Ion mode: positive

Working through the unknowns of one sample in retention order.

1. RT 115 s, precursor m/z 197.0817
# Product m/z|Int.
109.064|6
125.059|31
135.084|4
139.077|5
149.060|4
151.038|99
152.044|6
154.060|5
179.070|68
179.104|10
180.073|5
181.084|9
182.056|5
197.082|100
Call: Ion C10H13O4+, likely [M+H]+ of C10H12O4; structure open. This scan alone may not settle the call.
Peaks:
  109.064 C7H9O+ (C3H4O3 lost)
  125.059 C7H9O2+ (C3H4O2 lost)
  151.038 C8H7O3+ (C2H6O lost)
  179.070 C10H11O3+ (H2O lost)
  197.082 C10H13O4+ (precursor)
Candidates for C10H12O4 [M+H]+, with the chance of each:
  beta-Hydroxypropiovanillone, COc1cc(C(=O)CCO)ccc1O, p=28%
  Ethyl vanillate, CCOC(=O)c1ccc(O)c(OC)c1, p=4%
  2,4'-dihydroxy-3'-methoxypropiophenone, COc1cc(C(=O)C(C)O)ccc1O, p=3%
  none of these, p=65%

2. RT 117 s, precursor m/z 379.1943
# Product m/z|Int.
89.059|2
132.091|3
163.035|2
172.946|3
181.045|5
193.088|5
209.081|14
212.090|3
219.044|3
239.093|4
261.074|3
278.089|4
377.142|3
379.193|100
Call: Ion formula probably C15H32NaO9+. This ion alone may not settle the call.

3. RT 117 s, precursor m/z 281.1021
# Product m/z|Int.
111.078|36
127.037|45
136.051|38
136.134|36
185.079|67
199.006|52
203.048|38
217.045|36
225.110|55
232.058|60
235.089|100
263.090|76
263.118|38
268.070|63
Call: Composition C14H17O6+; not identified further. This scan alone may not settle the call.

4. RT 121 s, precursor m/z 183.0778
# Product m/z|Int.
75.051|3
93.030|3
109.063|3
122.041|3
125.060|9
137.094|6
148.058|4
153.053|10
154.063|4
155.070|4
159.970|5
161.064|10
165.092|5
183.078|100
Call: Ion formula probably C6H16O4P+. This scan alone may not settle the call.

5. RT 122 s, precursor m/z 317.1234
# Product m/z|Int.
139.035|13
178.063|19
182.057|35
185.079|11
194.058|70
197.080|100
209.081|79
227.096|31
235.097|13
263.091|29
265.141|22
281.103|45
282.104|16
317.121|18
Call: Composition C14H21O8+; not identified further. This scan alone may not settle the call.
Peaks:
  178.063 C10H10O3+•
  182.057 C9H10O4+•
  194.058 C10H10O4+•
  197.080 C10H13O4+
  209.081 C11H13O4+
  235.097 C13H15O4+ (CH6O4 lost)
  263.091 C14H15O5+ (3 H2O lost)
  317.121 C14H21O8+ (precursor)

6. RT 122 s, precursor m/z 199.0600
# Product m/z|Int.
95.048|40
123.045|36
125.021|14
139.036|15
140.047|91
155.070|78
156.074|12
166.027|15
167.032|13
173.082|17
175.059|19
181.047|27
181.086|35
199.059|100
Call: [M+H]+ of C9H10O5; best candidate, uncertain: Syringic acid, COc1cc(C(=O)O)cc(OC)c1O.

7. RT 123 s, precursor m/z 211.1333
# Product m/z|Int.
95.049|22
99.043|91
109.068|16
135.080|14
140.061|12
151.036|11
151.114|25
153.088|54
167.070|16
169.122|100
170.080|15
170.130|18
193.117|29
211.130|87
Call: Losses from the precursor: C2H2O to 169.122. By mass alone: 169.122 C10H17O2+.

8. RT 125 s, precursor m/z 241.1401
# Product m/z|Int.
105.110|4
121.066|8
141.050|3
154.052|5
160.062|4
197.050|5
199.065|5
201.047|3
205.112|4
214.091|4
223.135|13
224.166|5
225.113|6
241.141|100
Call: Ion formula probably C11H22NaO4+. This scan alone may not settle the call.

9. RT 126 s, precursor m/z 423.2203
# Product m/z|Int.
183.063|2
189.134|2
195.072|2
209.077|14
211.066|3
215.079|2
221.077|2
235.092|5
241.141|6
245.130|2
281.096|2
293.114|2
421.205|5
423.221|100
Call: Ion formula probably C17H36NaO10+. This ion alone may not settle the call.

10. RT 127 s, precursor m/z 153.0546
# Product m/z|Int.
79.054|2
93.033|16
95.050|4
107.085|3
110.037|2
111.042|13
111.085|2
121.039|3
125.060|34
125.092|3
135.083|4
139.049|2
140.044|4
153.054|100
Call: Ion C8H9O3+, likely [M+H]+ of C8H8O3; structure open. This scan alone may not settle the call.
Peaks:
  79.054 C6H7+ (C2H2O3 lost)
  93.033 C6H5O+ (C2H4O2 lost)
  95.050 C6H7O+ (C2H2O2 lost)
  125.060 C7H9O2+ (CO lost)
  153.054 C8H9O3+ (precursor)
Candidates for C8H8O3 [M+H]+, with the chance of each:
  Vanillin, COc1cc(C=O)ccc1O, p=9%
  4-methoxy-3-methyl-5-methylidenecyclopent-3-ene-1,2-dione, C=C1C(=O)C(=O)C(C)=C1OC, p=6%
  5-ethylcyclohex-5-ene-1,2,4-trione, CCC1=CC(=O)C(=O)CC1=O, p=4%
  none of these, p=81%

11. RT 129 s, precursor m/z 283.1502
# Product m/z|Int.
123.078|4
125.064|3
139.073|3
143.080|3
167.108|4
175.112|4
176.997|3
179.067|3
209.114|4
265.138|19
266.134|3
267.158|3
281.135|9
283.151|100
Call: Ion formula probably C13H24NaO5+. This scan alone may not settle the call.

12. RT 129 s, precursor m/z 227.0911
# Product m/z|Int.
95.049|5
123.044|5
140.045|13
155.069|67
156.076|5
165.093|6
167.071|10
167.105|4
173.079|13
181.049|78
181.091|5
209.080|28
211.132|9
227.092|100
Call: Ion C11H15O5+, likely [M+H]+ of C11H14O5; structure open. Class: Organooxygen compounds. This scan alone may not settle the call.
Peaks:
  95.049 C6H7O+
  123.044 C7H7O2+
  155.069 C8H11O3+ (C3H4O2 lost)
  167.071 C9H11O3+ (C2H4O2 lost)
  181.049 C9H9O4+ (C2H6O lost)
  209.080 C11H13O4+ (H2O lost)
  227.092 C11H15O5+ (precursor)
Candidates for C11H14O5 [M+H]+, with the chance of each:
  COc1cc(C(=O)CCO)cc(OC)c1O, p=30%
  3-hydroxy-1-(2-hydroxy-4,5-dimethoxyphenyl)propan-1-one, COc1cc(O)c(C(=O)CCO)cc1OC, p=13%
  3-hydroxy-1-(3-hydroxy-4,5-dimethoxyphenyl)propan-1-one, COc1cc(C(=O)CCO)cc(O)c1OC, p=5%
  3-hydroxy-1-(2-hydroxy-4,6-dimethoxyphenyl)propan-1-one, COc1cc(O)c(C(=O)CCO)c(OC)c1, p=3%
  none of these, p=49%

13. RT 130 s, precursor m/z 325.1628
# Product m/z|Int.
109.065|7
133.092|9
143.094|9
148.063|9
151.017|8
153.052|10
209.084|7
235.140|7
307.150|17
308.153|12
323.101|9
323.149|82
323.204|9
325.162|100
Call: Ion formula probably C15H26NaO6+. The call may need more than this one scan.

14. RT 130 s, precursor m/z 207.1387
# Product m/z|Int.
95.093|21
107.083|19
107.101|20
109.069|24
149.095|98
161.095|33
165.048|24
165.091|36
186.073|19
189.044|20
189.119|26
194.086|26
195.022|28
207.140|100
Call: Losses from the precursor: C3H6 to 165.091.

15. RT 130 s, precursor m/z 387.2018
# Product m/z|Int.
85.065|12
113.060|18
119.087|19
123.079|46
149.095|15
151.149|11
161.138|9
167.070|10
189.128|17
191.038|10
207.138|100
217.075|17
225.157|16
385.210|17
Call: Ion C19H31O8+, likely [M+H]+ of C19H30O8; structure open.
Peaks:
  85.065 C5H9O+
  113.060 C6H9O2+
  149.095 C10H13O+
  167.070 C9H11O3+
  189.128 C13H17O+
  207.138 C13H19O2+

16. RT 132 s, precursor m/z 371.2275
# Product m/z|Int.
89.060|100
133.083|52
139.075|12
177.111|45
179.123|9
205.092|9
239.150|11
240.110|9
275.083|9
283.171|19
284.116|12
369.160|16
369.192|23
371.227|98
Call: Ion formula probably C16H35O9+.
Peaks:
  89.060 C4H9O2+
  139.075 C8H11O2+
  177.111 C8H17O4+
  371.227 C16H35O9+ (precursor)

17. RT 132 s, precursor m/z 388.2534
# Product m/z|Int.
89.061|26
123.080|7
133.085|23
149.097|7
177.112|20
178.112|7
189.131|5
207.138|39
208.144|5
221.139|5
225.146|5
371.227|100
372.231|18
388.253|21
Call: Likely Octaethylene glycol, OCCOCCOCCOCCOCCOCCOCCOCCO (C16H34O9, [M+NH4]+). Class: Organooxygen compounds.
Peaks:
  123.080 C8H11O+
  133.085 C6H13O3+
  177.112 C8H17O4+
  207.138 C13H19O2+
  371.227 C16H35O9+ (NH3 lost)
  388.253 C16H38NO9+ (precursor)
Candidates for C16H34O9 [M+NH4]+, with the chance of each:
  Octaethylene glycol, OCCOCCOCCOCCOCCOCCOCCOCCO, p=81%
  none of these, p=19%

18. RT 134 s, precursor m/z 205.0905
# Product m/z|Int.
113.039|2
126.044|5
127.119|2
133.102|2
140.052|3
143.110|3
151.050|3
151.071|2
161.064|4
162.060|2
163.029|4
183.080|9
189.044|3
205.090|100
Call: By mass alone: 133.102 C10H13+.

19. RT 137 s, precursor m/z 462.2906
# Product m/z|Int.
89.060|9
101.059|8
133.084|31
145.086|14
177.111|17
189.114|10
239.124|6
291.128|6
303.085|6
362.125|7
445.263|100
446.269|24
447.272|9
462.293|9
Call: Ion formula probably C19H44NO11+. This ion alone may not settle the call.
Peaks:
  89.060 C4H9O2+
  101.059 C5H9O2+
  145.086 C7H13O3+
  445.263 C19H41O11+ (NH3 lost)
  462.293 C19H44NO11+ (precursor)

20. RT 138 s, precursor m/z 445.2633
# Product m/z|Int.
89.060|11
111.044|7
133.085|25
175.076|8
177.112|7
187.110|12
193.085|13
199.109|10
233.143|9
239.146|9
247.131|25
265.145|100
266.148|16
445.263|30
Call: Composition C19H41O11+; not identified further. This scan alone may not settle the call. Much of the strong signal is not assigned to this ion.

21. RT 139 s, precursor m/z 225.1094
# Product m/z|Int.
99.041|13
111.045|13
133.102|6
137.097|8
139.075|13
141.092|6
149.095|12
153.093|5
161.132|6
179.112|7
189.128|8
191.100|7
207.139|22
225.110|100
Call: Ion formula probably C10H18NaO4+. This scan alone may not settle the call.

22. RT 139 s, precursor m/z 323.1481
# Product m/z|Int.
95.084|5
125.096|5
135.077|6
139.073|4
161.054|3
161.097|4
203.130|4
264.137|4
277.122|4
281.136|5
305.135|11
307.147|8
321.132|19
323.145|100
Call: Ion formula probably C15H24NaO6+. This scan alone may not settle the call.

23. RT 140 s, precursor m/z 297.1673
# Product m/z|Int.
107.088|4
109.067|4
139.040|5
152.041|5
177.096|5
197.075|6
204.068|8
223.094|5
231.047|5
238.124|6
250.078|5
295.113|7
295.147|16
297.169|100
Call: No annotation.

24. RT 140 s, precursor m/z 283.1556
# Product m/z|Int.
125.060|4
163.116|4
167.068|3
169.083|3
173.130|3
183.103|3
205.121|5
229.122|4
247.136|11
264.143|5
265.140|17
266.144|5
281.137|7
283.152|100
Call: Not annotated.

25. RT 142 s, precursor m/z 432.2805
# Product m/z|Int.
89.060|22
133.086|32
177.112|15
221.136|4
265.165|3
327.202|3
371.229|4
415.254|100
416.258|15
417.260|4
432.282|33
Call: Likely Nonaethylene glycol, OCCOCCOCCOCCOCCOCCOCCOCCOCCO (C18H38O10, [M+NH4]+). Class: Organooxygen compounds.
Peaks:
  89.060 C4H9O2+
  133.086 C6H13O3+
  177.112 C8H17O4+
  415.254 C18H39O10+ (NH3 lost)
  432.282 C18H42NO10+ (precursor)
Candidates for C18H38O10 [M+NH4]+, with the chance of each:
  Nonaethylene glycol, OCCOCCOCCOCCOCCOCCOCCOCCOCCO, p=87%
  none of these, p=13%

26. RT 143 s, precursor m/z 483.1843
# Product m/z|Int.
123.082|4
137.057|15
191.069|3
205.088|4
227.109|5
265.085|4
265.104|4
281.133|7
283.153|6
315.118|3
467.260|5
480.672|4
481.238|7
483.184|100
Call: Composition C21H32NaO11+; not identified further. This ion alone may not settle the call.

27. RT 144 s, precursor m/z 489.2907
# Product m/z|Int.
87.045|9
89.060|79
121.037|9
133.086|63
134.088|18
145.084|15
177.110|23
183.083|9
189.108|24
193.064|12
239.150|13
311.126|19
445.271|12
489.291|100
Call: Ion formula probably C21H45O12+.

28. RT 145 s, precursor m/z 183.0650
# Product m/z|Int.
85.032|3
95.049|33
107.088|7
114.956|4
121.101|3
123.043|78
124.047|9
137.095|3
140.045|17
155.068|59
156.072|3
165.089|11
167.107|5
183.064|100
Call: Ion C9H11O4+, likely [M+H]+ of C9H10O4; structure open. This scan alone may not settle the call.
Peaks:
  95.049 C6H7O+ (C3H4O3 lost)
  123.043 C7H7O2+ (C2H4O2 lost)
  183.064 C9H11O4+ (precursor)
Candidates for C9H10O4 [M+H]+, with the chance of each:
  Syringaldehyde, COc1cc(C=O)cc(OC)c1O, p=26%
  5-hydroxy-2,4-dimethoxybenzaldehyde, COc1cc(OC)c(C=O)cc1O, p=3%
  4-hydroxy-2,5-dimethoxybenzaldehyde, COc1cc(C=O)c(OC)cc1O, p=3%
  none of these, p=68%

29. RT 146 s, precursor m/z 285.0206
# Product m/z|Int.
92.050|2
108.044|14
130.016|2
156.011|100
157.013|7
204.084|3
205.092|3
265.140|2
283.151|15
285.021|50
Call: Likely Sulfachloropyridazine, Nc1ccc(S(=O)(=O)Nc2ccc(Cl)nn2)cc1 (C10H9ClN4O2S, [M+H]+). Class: Benzene and substituted derivatives.
Peaks:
  108.044 C6H6NO+
  156.011 C6H6NO2S+
  285.021 C10H10ClN4O2S+ (precursor)
Candidates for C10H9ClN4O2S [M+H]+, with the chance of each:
  Sulfachloropyridazine, Nc1ccc(S(=O)(=O)Nc2ccc(Cl)nn2)cc1, p=79%
  Sulfaclozine, Nc1ccc(S(=O)(=O)Nc2cncc(Cl)n2)cc1, p=15%
  none of these, p=6%
